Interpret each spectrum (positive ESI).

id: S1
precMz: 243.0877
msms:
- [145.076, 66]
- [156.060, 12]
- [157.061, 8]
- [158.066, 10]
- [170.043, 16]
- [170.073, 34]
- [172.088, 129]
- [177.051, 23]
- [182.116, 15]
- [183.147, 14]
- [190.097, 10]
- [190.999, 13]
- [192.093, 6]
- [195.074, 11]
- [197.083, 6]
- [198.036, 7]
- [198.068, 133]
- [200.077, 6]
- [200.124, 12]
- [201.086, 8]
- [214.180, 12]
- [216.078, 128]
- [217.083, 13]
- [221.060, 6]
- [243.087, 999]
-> Precursor loses HCN to 216.078. Low-mass fragments fit 145.076 C9H9N2+. Elutes at 149 s.

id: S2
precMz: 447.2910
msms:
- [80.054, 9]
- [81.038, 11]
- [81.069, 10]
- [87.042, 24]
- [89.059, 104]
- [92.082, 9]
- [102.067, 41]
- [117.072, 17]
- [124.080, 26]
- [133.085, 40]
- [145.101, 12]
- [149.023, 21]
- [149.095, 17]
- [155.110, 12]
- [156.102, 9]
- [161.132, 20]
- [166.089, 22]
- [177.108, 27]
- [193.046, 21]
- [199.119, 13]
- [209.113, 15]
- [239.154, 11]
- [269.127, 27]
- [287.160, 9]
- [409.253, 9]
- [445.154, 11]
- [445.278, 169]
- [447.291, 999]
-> Low-mass fragments fit 161.132 C12H17+, 145.101 C11H13+, 89.059 C4H9O2+. Elutes at 166 s.

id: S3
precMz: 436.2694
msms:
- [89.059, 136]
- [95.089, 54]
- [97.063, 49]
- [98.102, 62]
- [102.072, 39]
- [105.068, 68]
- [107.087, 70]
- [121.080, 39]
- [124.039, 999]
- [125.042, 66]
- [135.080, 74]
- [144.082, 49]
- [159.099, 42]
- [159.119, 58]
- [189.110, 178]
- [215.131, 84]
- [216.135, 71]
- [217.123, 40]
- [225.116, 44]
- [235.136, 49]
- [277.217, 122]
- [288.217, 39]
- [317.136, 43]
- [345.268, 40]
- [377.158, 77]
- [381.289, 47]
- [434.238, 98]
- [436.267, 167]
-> Best ion formula, uncertain: C24H38NO6+. Elutes at 170 s.
Peak formulas, by exact mass: 124.039 = C6H6NO2+; 135.080 = C9H11O+; 277.217 = C18H29O2+; 436.267 = C24H38NO6+ precursor

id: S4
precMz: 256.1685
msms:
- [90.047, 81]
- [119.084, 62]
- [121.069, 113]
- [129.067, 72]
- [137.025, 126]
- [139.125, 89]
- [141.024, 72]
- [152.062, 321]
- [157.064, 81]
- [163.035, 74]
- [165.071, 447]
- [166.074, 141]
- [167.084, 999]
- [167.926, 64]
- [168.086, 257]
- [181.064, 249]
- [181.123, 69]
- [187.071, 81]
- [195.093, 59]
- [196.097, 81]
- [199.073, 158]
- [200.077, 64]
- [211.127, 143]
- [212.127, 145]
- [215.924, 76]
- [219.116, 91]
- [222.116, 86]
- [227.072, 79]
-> Best ion formula, uncertain: C17H22NO+. Elutes at 171 s.

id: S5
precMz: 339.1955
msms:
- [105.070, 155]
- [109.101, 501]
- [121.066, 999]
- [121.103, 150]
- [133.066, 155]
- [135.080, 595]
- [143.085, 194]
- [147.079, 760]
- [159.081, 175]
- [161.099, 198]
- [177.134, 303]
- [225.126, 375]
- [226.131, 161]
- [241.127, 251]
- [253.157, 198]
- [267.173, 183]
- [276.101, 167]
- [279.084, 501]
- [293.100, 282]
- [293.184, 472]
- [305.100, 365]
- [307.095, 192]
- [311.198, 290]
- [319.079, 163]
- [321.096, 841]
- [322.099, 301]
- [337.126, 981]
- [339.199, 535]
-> Low-mass fragments fit 143.085 C11H11+, 121.066 C8H9O+, 109.101 C8H13+, 105.070 C8H9+. Elutes at 180 s.

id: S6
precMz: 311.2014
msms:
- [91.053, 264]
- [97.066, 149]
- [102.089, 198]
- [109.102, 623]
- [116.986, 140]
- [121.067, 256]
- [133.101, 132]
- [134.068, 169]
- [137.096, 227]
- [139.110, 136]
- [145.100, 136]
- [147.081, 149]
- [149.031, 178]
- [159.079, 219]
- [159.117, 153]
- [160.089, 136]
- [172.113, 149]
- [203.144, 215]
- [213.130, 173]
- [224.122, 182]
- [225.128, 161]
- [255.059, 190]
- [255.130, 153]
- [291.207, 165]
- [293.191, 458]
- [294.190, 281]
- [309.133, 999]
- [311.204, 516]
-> Precursor loses H2O to 293.191. Low-mass fragments fit 159.117 C12H15+, 133.101 C10H13+, 109.102 C8H13+. Elutes at 180 s.

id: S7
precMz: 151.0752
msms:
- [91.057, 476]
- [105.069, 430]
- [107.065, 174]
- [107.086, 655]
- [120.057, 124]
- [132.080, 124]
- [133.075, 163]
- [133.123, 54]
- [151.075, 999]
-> Ion C9H11O2+, likely [M+H]+ of C9H10O2; structure open. Elutes at 183 s.
Peak formulas, by exact mass: 105.069 = C8H9+ loss of CH2O2; 107.086 = C8H11+ loss of CO2; 120.057 = C8H8O+•; 151.075 = C9H11O2+ precursor

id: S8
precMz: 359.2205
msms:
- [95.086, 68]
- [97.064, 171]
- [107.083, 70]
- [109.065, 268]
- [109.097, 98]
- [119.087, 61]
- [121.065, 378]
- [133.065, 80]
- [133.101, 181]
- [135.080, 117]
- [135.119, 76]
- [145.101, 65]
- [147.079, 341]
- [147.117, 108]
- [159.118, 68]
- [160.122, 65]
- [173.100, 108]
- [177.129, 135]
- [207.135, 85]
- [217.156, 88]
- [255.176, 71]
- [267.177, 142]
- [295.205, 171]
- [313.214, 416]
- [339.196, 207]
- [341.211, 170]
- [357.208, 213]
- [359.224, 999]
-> Ion C22H31O4+, likely [M+H]+ of C22H30O4; structure open. Elutes at 183 s.

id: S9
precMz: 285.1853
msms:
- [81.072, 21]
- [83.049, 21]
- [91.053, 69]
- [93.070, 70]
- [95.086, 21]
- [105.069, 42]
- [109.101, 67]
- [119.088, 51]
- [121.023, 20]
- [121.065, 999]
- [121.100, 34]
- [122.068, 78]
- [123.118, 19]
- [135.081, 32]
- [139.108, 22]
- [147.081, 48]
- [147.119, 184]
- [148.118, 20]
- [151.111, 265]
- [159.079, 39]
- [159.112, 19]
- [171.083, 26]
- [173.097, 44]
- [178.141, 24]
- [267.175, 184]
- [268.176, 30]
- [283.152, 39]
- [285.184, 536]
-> [M+H]+ of C19H24O2, probably Androsta-1,4-Dien-3,17-Dione, CC12C=CC(=O)C=C1CCC1C2CCC2(C)C(=O)CCC12. Class: Steroids and steroid derivatives. Elutes at 190 s.
Structure candidates for C19H24O2 [M+H]+, most likely first: Androsta-1,4-Dien-3,17-Dione, CC12C=CC(=O)C=C1CCC1C2CCC2(C)C(=O)CCC12 (0.74); CC12CCC3C(CCC4=CC(=O)C=CC43C)C1CC(=O)C2 (0.10); none of these (0.16)
Peak formulas, by exact mass: 93.070 = C7H9+; 105.069 = C8H9+; 109.101 = C8H13+; 121.065 = C8H9O+; 147.081 = C10H11O+; 151.111 = C10H15O+; 267.175 = C19H23O+ loss of H2O; 285.184 = C19H25O2+ precursor

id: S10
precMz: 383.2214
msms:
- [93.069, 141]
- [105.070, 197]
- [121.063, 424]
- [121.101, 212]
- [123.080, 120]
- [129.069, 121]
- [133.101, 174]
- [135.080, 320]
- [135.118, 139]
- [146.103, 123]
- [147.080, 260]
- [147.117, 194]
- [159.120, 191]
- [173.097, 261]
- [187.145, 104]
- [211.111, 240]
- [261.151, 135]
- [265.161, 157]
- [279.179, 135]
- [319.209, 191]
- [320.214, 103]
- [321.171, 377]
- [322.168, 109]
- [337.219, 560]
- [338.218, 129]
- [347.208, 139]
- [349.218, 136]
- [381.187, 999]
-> Best ion formula, uncertain: C24H31O4+. Elutes at 194 s.

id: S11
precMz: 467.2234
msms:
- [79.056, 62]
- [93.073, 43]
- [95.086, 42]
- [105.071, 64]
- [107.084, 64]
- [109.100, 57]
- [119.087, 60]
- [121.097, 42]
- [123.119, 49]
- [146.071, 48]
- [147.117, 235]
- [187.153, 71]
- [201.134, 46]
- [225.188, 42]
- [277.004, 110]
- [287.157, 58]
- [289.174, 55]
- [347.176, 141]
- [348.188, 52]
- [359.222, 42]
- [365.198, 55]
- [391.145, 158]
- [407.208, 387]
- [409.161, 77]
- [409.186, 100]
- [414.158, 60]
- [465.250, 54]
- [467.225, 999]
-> Best ion formula, uncertain: C22H36NaO9+. This scan alone may not settle the call. Elutes at 199 s.

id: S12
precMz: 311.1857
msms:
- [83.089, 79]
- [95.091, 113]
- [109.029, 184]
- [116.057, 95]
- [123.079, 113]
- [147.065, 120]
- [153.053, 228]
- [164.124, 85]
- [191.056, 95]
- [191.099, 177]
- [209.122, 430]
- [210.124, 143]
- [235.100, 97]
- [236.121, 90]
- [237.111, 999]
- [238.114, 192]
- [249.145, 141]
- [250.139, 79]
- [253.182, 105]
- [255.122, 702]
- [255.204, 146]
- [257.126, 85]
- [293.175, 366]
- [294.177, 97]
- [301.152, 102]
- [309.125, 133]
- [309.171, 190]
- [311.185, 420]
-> Best ion formula, uncertain: C17H27O5+. Elutes at 202 s.
Peak formulas, by exact mass: 109.029 = C6H5O2+; 147.065 = C6H11O4+; 237.111 = C13H17O4+ loss of C4H10O; 255.122 = C13H19O5+ loss of C4H8; 293.175 = C17H25O4+ loss of H2O; 311.185 = C17H27O5+ precursor

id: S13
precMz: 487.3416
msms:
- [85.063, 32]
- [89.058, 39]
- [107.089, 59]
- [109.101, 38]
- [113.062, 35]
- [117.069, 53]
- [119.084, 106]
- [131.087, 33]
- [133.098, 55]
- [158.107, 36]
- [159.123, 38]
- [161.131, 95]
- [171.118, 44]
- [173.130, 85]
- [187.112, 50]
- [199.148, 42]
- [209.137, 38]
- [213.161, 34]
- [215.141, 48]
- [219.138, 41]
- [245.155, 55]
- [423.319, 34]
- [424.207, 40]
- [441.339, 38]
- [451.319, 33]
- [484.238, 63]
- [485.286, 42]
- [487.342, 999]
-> Best ion formula, uncertain: C30H47O5+. Elutes at 202 s.

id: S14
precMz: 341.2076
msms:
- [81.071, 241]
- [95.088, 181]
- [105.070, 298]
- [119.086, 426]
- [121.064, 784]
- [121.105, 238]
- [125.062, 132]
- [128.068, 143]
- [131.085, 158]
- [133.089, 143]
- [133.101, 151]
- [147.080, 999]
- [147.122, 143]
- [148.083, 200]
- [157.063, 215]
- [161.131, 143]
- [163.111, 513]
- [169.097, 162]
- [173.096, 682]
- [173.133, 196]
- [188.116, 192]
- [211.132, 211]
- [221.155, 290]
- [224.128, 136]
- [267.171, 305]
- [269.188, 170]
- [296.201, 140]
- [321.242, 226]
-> Best ion formula, uncertain: C20H30NaO3+. Elutes at 212 s.
Structure candidates for C20H30O3 [M+Na]+, most likely first: Steviol, C=C1CC23CCC4C(C)(C(=O)O)CCCC4(C)C2CCC1(O)C3 (0.43); none of these (0.57)
Peak formulas, by exact mass: 105.070 = C8H9+; 119.086 = C9H11+; 121.064 = C8H9O+; 131.085 = C10H11+; 133.101 = C10H13+; 147.080 = C10H11O+; 163.111 = C11H15O+; 173.096 = C12H13O+; 173.133 = C13H17+; 211.132 = C12H19O3+; 221.155 = C14H21O2+; 267.171 = C17H24NaO+ loss of C3H6O2; 269.188 = C17H26NaO+ loss of C3H4O2

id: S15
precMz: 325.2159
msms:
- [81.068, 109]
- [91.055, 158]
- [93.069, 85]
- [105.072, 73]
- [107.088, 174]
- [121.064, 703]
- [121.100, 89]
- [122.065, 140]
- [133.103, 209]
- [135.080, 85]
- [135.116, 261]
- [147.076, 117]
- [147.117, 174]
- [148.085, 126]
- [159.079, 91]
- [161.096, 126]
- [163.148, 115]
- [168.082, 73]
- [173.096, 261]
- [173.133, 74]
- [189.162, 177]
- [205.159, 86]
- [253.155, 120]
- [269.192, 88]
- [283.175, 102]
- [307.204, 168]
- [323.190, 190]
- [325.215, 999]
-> Ion C22H29O2+, likely [M+H]+ of C22H28O2; structure open. Elutes at 217 s.

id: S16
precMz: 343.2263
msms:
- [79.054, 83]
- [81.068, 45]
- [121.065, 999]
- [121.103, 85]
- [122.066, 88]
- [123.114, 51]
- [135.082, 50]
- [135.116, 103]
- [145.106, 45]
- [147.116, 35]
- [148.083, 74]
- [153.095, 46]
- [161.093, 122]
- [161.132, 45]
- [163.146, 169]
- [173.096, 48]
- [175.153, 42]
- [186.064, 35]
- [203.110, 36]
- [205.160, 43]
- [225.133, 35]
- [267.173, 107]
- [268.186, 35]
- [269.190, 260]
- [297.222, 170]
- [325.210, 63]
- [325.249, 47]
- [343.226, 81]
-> Ion C22H31O3+, likely [M+H]+ of C22H30O3; structure open. This scan alone may not settle the call. Elutes at 222 s.
Structure candidates for C22H30O3 [M+H]+, most likely first: CC(C=O)C1CCC2C3C(O)CC4=CC(=O)C=CC4(C)C3CCC12C (0.06); boldenone propionate, CCC(=O)OC1CCC2C3CCC4=CC(=O)C=CC4(C)C3CCC12C (0.04); CC(=O)COC1CCC2C3CCC4=CC(=O)C=CC4(C)C3CCC12C (0.04); CC12C=CC(=O)C=C1CCC1C2CCC2(C)C(CCC(=O)O)CCC12 (0.03); none of these (0.83)
Peak formulas, by exact mass: 79.054 = C6H7+; 121.065 = C8H9O+; 161.132 = C12H17+; 173.096 = C12H13O+; 267.173 = C19H23O+ loss of C3H8O2; 269.190 = C19H25O+ loss of C3H6O2; 297.222 = C21H29O+ loss of CH2O2; 343.226 = C22H31O3+ precursor

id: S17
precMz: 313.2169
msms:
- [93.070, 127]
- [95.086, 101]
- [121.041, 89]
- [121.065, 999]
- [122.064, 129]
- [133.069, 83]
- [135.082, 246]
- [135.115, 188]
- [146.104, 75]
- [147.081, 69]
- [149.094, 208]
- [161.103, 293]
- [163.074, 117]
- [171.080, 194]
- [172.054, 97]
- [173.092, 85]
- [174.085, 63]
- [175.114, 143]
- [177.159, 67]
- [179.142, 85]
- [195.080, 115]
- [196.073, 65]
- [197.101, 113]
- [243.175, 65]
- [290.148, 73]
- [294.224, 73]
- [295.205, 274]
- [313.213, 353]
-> Ion C21H29O2+, likely [M+H]+ of C21H28O2; structure open. Elutes at 223 s.
Structure candidates for C21H28O2 [M+H]+, most likely first: Delta(1)-progesterone, CC(=O)C1CCC2C3CCC4=CC(=O)C=CC4(C)C3CCC12C (0.30); CCC1CC2C(CCC3(C)C(=O)CCC23)C2(C)C=CC(=O)C=C12 (0.26); CCC1=CC2(C)C(=CC1=O)CCC1C2CCC2(C)C(=O)CCC12 (0.06); C=CC1(O)CCC2C3CCc4cc(OC)ccc4C3CCC21C (0.04); none of these (0.34)
Peak formulas, by exact mass: 93.070 = C7H9+; 95.086 = C7H11+; 121.065 = C8H9O+; 147.081 = C10H11O+; 171.080 = C12H11O+; 179.142 = C12H19O+; 243.175 = C17H23O+ loss of C4H6O; 295.205 = C21H27O+ loss of H2O; 313.213 = C21H29O2+ precursor

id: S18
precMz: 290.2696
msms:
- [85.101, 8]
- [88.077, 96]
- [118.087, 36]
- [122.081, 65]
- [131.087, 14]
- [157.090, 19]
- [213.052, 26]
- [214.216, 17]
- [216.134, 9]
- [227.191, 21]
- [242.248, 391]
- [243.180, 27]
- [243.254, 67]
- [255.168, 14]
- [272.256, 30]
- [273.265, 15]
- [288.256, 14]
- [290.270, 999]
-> Ion C16H36NO3+, likely [M+H]+ of C16H35NO3; structure open. Elutes at 232 s.
Structure candidates for C16H35NO3 [M+H]+, most likely first: N,N-bis(2-hydroxyethyl)dodecan-1-amine oxide, CCCCCCCCCCCC[N+]([O-])(CCO)CCO (0.46); none of these (0.54)
Peak formulas, by exact mass: 88.077 = C4H10NO+; 118.087 = C5H12NO2+; 122.081 = C4H12NO3+; 214.216 = C13H28NO+ loss of C3H8O2; 242.248 = C15H32NO+ loss of CH4O2; 290.270 = C16H36NO3+ precursor

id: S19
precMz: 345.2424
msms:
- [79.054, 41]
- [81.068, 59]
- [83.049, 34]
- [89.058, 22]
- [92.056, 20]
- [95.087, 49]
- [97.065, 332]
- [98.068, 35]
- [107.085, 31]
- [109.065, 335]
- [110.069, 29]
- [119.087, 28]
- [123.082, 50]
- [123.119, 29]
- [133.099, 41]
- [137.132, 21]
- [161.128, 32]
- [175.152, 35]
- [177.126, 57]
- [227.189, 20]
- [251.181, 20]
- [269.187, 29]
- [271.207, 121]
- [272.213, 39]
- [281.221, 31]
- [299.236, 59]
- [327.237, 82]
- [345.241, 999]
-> [M+H]+ of C22H32O3; best candidate, uncertain: 3-oxo-23,24-bisnor-4-cholenoate, CC(C(=O)O)C1CCC2C3CCC4=CC(=O)CCC4(C)C3CCC12C. Elutes at 233 s.
Structure candidates for C22H32O3 [M+H]+, most likely first: 3-oxo-23,24-bisnor-4-cholenoate, CC(C(=O)O)C1CCC2C3CCC4=CC(=O)CCC4(C)C3CCC12C (0.54); CC(O)(C=O)C1CCC2C3CCC4=CC(=O)CCC4(C)C3CCC21C (0.06); Testosterone propionate, CCC(=O)OC1CCC2C3CC=C4CC(=O)CCC4(C)C3CCC12C (0.04); none of these (0.36)
Peak formulas, by exact mass: 79.054 = C6H7+; 83.049 = C5H7O+; 97.065 = C6H9O+; 107.085 = C8H11+; 109.065 = C7H9O+; 137.132 = C10H17+; 177.126 = C12H17O+; 271.207 = C19H27O+ loss of C3H6O2; 299.236 = C21H31O+ loss of CH2O2; 345.241 = C22H33O3+ precursor

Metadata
Species: Homo sapiens
Mass spectrometer: maXis
Sample: extract: 90% ethanol-water; material: feces (swab extract)
Project: AMG Veg 500 09222016
